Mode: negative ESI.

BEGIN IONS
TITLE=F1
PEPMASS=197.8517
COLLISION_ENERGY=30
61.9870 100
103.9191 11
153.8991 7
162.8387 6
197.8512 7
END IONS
Reads as inorganic or metal-containing ion. tR 735 s.

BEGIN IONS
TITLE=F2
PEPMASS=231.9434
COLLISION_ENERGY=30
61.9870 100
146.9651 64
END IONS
Reads as inorganic or metal-containing ion. tR 739 s.

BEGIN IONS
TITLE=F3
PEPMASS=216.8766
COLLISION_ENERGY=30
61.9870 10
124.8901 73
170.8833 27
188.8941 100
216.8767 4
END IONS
Reads as inorganic or metal-containing ion. tR 742 s.

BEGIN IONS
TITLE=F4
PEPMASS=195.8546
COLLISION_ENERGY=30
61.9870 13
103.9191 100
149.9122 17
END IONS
Reads as inorganic or metal-containing ion. The spectrum may be mixed. tR 739 s.

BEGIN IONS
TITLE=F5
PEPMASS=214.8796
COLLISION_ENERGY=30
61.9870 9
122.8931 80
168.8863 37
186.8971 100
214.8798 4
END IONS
Reads as inorganic or metal-containing ion. tR 735 s.

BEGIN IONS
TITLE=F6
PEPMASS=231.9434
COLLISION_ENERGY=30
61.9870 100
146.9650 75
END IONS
Reads as inorganic or metal-containing ion. tR 742 s.

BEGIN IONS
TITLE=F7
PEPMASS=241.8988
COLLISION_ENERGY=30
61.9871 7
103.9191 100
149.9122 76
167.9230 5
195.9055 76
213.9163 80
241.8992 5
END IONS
Reads as inorganic or metal-containing ion. tR 737 s.

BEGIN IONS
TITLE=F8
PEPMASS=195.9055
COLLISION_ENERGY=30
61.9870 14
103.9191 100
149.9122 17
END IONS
Reads as inorganic or metal-containing ion. tR 740 s.

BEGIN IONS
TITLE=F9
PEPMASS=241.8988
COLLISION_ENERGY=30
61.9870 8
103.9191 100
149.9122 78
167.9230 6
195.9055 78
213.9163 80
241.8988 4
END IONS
Reads as inorganic or metal-containing ion. tR 740 s.

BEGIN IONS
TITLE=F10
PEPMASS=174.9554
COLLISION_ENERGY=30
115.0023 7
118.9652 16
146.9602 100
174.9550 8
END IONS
Reads as inorganic or metal-containing ion. tR 743 s.

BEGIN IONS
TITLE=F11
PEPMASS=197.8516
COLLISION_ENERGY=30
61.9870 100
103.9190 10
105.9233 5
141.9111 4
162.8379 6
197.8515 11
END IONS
Reads as inorganic or metal-containing ion. tR 739 s.

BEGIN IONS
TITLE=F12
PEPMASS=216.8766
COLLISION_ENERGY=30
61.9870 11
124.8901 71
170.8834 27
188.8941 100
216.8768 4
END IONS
Reads as inorganic or metal-containing ion. tR 739 s.

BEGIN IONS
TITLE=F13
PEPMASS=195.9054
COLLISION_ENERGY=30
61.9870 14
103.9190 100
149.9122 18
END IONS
Reads as inorganic or metal-containing ion. tR 737 s.

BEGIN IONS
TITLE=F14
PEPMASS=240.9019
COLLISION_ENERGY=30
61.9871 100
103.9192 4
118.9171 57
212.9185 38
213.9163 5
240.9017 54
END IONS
Reads as inorganic or metal-containing ion. tR 736 s.

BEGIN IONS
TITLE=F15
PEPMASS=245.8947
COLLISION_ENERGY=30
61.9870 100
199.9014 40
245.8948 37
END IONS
Reads as inorganic or metal-containing ion. This scan alone may not settle the call. tR 739 s.

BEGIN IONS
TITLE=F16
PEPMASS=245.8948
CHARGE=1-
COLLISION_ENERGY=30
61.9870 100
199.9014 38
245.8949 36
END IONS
Reads as inorganic or metal-containing ion. This scan alone may not settle the call. tR 743 s.

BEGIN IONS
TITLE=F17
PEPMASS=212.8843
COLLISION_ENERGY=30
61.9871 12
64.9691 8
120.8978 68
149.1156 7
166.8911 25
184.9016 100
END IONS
Reads as inorganic or metal-containing ion. tR 740 s.

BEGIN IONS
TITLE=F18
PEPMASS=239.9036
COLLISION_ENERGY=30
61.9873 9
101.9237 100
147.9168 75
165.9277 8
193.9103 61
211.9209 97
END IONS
Reads as inorganic or metal-containing ion. tR 742 s.

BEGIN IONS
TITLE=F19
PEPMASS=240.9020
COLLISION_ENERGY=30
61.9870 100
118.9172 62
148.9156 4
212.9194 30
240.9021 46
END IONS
Reads as inorganic or metal-containing ion. tR 741 s.

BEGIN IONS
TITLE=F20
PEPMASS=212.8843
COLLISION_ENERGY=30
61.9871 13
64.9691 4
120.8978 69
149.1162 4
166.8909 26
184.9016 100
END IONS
Reads as inorganic or metal-containing ion. tR 737 s.

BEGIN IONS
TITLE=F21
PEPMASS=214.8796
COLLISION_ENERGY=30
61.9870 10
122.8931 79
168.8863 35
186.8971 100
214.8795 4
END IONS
Reads as inorganic or metal-containing ion. tR 742 s.

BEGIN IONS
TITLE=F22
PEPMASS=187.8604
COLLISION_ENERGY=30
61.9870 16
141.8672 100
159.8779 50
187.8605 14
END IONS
Reads as inorganic or metal-containing ion. tR 741 s.

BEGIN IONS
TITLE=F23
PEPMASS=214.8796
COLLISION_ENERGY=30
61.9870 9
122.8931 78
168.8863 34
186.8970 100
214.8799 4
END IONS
Reads as inorganic or metal-containing ion. tR 738 s.

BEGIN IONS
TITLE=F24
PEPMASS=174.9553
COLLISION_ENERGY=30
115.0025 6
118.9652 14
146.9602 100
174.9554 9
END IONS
Reads as inorganic or metal-containing ion. tR 736 s.

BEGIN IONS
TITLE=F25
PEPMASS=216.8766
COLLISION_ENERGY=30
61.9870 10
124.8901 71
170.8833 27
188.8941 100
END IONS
Reads as inorganic or metal-containing ion. tR 735 s.

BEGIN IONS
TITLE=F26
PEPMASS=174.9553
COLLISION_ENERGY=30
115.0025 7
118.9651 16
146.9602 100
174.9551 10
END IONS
Reads as inorganic or metal-containing ion. tR 739 s.

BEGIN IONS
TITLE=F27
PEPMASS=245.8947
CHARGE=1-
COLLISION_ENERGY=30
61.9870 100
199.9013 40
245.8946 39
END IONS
Reads as inorganic or metal-containing ion. This scan alone may not settle the call. tR 736 s.

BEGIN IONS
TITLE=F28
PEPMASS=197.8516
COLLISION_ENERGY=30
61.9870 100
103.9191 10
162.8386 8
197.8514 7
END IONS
Reads as inorganic or metal-containing ion. tR 743 s.

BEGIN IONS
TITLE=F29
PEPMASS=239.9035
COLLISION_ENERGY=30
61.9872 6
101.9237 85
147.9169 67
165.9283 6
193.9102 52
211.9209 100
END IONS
Reads as inorganic or metal-containing ion. tR 738 s.

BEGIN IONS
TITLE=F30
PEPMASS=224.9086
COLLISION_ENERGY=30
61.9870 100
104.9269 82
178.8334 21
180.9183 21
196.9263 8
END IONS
Reads as inorganic or metal-containing ion. tR 737 s.

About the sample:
Organism or sample type: Arabidopsis thaliana
MS platform: Thermo Q Exactive HF hybrid Orbitrap
Material: plant tissue
Method: HILIC amide, negative mode
Study: Arabidopsis Nit1 knockout metabolomics
Repository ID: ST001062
